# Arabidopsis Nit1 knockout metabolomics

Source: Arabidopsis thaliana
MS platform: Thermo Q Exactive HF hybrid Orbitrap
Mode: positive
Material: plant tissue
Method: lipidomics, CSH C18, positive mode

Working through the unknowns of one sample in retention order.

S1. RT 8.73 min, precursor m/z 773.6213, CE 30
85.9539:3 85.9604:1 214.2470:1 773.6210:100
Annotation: Ion formula probably C53H82NaO2+. Another ion of the same compound would help confirm this.

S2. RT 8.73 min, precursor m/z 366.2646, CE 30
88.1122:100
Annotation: Ion formula probably C21H36NO4+.
Peaks: m/z 88.1122 C5H14N+

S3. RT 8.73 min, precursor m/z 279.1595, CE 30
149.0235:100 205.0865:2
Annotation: Tentatively Dibutyl phthalate, CCCCOC(=O)c1ccccc1C(=O)OCCCC or a related isomer (C16H22O4, [M+H]+). Class: Benzene and substituted derivatives.
Candidates for C16H22O4 [M+H]+, with the chance of each: Dibutyl phthalate, CCCCOC(=O)c1ccccc1C(=O)OCCCC, p=47% | Diisobutyl phthalate, CC(C)COC(=O)c1ccccc1C(=O)OCC(C)C, p=6% | Octyl hydrogen phthalate, CCCCCCCCOC(=O)c1ccccc1C(=O)O, p=5% | none of these, p=42%
Peaks: m/z 149.0235 C8H5O3+ loss of C8H18O
